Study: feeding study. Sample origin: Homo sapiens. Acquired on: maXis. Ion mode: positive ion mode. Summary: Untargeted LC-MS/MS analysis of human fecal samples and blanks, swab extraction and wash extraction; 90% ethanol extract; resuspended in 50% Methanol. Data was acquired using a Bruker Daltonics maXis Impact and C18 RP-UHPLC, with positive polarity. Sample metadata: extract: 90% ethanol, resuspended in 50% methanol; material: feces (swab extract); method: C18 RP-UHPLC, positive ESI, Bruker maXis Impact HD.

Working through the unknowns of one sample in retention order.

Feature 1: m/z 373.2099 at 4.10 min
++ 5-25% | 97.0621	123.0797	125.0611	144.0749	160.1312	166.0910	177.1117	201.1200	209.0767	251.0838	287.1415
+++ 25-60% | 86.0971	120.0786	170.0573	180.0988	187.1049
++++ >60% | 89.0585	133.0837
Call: By mass alone: 125.0611 C7H9O2+, 89.0585 C4H9O2+, 86.0971 C5H12N+. Possible markers: 89.0585 (polyethylene glycol unit), 86.0971 (leucine or isoleucine immonium). No confident formula. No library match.

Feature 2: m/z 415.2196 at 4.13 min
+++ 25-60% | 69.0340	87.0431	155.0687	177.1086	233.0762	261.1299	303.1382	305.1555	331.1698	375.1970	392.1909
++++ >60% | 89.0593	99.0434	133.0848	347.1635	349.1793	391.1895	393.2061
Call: By mass alone: 89.0593 C4H9O2+, 87.0431 C4H7O2+. Possible markers: 89.0593 (polyethylene glycol unit). No confident formula. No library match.

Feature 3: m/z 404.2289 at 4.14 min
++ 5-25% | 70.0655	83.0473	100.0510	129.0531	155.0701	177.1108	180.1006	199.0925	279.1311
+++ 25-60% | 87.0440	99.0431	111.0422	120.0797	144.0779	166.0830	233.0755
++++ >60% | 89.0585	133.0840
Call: By mass alone: 89.0585 C4H9O2+, 87.0440 C4H7O2+, 70.0655 C4H8N+. Possible markers: 89.0585 (polyethylene glycol unit), 70.0655 (proline immonium). No confident formula. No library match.

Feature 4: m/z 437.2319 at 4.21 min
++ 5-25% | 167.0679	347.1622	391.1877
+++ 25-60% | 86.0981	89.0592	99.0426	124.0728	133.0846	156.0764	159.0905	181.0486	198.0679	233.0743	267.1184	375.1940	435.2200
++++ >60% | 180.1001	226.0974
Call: Neutral losses: C2H6O to 391.1877. By mass alone: 89.0592 C4H9O2+, 86.0981 C5H12N+. Possible markers: 89.0592 (polyethylene glycol unit), 86.0981 (leucine or isoleucine immonium). No confident formula. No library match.

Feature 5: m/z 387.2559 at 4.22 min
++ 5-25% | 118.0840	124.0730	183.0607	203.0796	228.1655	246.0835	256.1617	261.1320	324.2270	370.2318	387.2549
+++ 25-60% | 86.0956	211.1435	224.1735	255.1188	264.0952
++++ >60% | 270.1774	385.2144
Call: Neutral losses: NH3 to 370.2318. By mass alone: 86.0956 C5H12N+. Possible markers: 86.0956 (leucine or isoleucine immonium). No confident formula. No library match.

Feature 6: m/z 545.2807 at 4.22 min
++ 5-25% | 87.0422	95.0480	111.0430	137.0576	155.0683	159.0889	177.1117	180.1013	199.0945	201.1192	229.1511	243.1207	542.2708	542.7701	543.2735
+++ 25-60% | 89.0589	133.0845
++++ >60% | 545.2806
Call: By mass alone: 89.0589 C4H9O2+, 87.0422 C4H7O2+. Possible markers: 89.0589 (polyethylene glycol unit). No confident formula. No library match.

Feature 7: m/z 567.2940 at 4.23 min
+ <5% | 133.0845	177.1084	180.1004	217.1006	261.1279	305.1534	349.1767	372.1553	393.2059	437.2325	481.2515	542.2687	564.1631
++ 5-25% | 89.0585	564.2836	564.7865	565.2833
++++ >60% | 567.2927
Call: By mass alone: 89.0585 C4H9O2+. Possible markers: 89.0585 (polyethylene glycol unit). No confident formula. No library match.

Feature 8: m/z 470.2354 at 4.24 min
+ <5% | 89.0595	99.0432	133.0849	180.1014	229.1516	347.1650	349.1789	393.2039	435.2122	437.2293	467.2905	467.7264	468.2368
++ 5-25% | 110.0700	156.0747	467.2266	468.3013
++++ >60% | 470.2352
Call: By mass alone: 89.0595 C4H9O2+. Possible markers: 89.0595 (polyethylene glycol unit). No confident formula. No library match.

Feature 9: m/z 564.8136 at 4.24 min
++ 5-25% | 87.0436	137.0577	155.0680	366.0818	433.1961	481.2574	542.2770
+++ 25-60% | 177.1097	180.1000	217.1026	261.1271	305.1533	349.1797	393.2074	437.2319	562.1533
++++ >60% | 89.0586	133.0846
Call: By mass alone: 89.0586 C4H9O2+, 87.0436 C4H7O2+. Possible markers: 89.0586 (polyethylene glycol unit). No confident formula. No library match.

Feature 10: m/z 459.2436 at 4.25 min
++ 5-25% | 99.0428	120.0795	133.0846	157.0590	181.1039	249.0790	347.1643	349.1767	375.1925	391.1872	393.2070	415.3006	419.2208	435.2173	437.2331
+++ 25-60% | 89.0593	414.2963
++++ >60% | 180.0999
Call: By mass alone: 89.0593 C4H9O2+. Possible markers: 89.0593 (polyethylene glycol unit). No confident formula. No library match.

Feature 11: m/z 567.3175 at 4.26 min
++ 5-25% | 87.0433 [C4H7O2+]	95.0485 [C6H7O+]	111.0420	137.0586	151.0948 [C6H15O4+]	155.0687	177.1095	180.0990	199.0940	287.1465	375.1956 [C16H32NaO8+]	393.2051 [C16H34NaO9+]	481.2593	564.7834	565.2903
+++ 25-60% | 564.2874
++++ >60% | 89.0587 [C4H9O2+]	133.0843 [C6H13O3+]
Call: Ion formula probably C25H52NaO10S+. This spectrum alone may not be enough to confirm it. Estimated probability 0.52.
Candidates for C25H52O10S [M+Na]+, with the chance of each: CCCCCCCCCCCCCOCCOCCOCCOCCOCCOCCOS(=O)(=O)O 0.28 | other 0.72

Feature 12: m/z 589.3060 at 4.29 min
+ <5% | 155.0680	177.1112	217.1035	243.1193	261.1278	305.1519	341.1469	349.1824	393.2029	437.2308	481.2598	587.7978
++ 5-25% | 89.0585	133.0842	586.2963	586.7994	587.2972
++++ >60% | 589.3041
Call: By mass alone: 89.0585 C4H9O2+. Possible markers: 89.0585 (polyethylene glycol unit). No confident formula. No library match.

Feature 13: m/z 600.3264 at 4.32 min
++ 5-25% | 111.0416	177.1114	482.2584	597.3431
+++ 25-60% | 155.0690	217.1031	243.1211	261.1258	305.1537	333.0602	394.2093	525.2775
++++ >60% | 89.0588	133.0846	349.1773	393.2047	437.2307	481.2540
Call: By mass alone: 89.0588 C4H9O2+. Possible markers: 89.0588 (polyethylene glycol unit). No confident formula. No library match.

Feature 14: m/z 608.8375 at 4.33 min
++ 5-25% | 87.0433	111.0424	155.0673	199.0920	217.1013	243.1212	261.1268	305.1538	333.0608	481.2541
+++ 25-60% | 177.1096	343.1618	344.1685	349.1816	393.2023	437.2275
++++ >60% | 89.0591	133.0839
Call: By mass alone: 89.0591 C4H9O2+, 87.0433 C4H7O2+. Possible markers: 89.0591 (polyethylene glycol unit). No confident formula. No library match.

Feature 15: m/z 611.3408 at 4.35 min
++ 5-25% | 87.0432 [C4H7O2+]	111.0423	113.0575	137.0567 [C3H9N2O4+]	155.0672 [C3H11N2O5+]	199.0931 [C5H15N2O6+]	239.1450 [C17H19O+]	243.1197	287.1455	331.1705	343.1634	393.2051	608.8117	609.3104
+++ 25-60% | 89.0586	177.1100	608.3085
++++ >60% | 133.0838
Call: Likely formula C33H46N4O7 ([M+H]+, ion C33H47N4O7+). Likely class: Tetrapyrroles and derivatives. A better scan would help confirm this. Estimated probability 0.89.
Candidates for C33H46N4O7 [M+H]+, with the chance of each: CCC1C(C=C2NC(Cc3[nH]c(CC4NC(=O)C(C(C)O)=C4C)c(C)c3CCC(=O)O)=C(CCC(=O)O)C2C)NC(=O)C1C 0.05 | CC=C1C(O)NC(Cc2[nH]c(C=c3[nH]c(=C(O)C4NC(=O)C(C)C4CC)c(C)c3CCC(=O)O)c(CCC(=O)O)c2C)C1C 0.05 | other 0.90

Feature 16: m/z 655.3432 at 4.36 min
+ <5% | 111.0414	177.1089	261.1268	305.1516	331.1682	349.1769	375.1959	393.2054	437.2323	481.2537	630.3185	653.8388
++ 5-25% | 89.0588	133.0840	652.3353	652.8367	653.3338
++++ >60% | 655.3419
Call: By mass alone: 89.0588 C4H9O2+. Possible markers: 89.0588 (polyethylene glycol unit). No confident formula. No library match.

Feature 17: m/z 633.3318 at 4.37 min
+ <5% | 87.0439 [C4H7O2+]	111.0418 [C4H8NaO2+]	137.0577	155.0680	177.1099	199.0921	261.1270	305.1537	349.1809	393.2037	437.2289	481.2554
++ 5-25% | 89.0583	133.0840	630.3217	630.8224	631.3250
++++ >60% | 633.3293 [C33H46N4NaO7+ precursor]
Call: Likely formula C33H46N4O7 ([M+Na]+, ion C33H46N4NaO7+). Another ion of the same compound would help confirm this. Estimated probability 0.75.

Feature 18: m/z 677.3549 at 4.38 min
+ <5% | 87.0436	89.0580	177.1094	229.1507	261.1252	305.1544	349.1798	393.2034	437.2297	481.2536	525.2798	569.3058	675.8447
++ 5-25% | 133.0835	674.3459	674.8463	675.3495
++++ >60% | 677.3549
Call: By mass alone: 89.0580 C4H9O2+, 87.0436 C4H7O2+. Possible markers: 89.0580 (polyethylene glycol unit). No confident formula. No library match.

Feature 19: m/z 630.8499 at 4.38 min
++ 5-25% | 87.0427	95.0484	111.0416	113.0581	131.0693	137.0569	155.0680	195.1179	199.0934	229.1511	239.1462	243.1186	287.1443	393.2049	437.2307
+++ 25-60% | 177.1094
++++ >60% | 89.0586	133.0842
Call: By mass alone: 89.0586 C4H9O2+, 87.0427 C4H7O2+. Possible markers: 89.0586 (polyethylene glycol unit). No confident formula. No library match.

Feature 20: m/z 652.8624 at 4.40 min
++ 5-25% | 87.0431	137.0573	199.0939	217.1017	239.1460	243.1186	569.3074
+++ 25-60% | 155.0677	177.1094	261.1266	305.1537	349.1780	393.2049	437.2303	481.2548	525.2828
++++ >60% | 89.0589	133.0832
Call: By mass alone: 89.0589 C4H9O2+, 87.0431 C4H7O2+. Possible markers: 89.0589 (polyethylene glycol unit). No confident formula. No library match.

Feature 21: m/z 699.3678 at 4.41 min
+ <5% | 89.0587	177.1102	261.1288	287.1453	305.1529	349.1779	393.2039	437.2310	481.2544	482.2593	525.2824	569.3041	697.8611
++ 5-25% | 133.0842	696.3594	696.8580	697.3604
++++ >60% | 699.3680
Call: By mass alone: 89.0587 C4H9O2+. Possible markers: 89.0587 (polyethylene glycol unit). No confident formula. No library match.

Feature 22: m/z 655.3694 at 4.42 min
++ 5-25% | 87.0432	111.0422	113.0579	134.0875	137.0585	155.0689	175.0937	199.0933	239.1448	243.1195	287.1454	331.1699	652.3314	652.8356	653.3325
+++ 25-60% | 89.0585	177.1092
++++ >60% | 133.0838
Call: By mass alone: 89.0585 C4H9O2+, 87.0432 C4H7O2+. Possible markers: 89.0585 (polyethylene glycol unit). No confident formula. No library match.

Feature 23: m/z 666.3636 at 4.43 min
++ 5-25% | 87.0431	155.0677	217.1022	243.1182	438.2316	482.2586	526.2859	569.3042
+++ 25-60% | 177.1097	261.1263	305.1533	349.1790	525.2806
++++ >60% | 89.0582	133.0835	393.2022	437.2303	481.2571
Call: By mass alone: 89.0582 C4H9O2+, 87.0431 C4H7O2+. Possible markers: 89.0582 (polyethylene glycol unit). No confident formula. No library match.

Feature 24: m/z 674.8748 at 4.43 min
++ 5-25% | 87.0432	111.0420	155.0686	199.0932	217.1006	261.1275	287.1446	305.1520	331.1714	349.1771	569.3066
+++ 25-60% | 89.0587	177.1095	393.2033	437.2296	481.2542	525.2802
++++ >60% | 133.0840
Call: By mass alone: 89.0587 C4H9O2+, 87.0432 C4H7O2+. Possible markers: 89.0587 (polyethylene glycol unit). No confident formula. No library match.

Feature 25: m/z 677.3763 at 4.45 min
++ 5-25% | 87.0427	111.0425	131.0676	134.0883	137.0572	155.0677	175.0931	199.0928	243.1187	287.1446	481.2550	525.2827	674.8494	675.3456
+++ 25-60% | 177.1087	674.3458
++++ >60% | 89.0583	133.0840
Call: By mass alone: 89.0583 C4H9O2+, 87.0427 C4H7O2+. Possible markers: 89.0583 (polyethylene glycol unit). No confident formula. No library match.
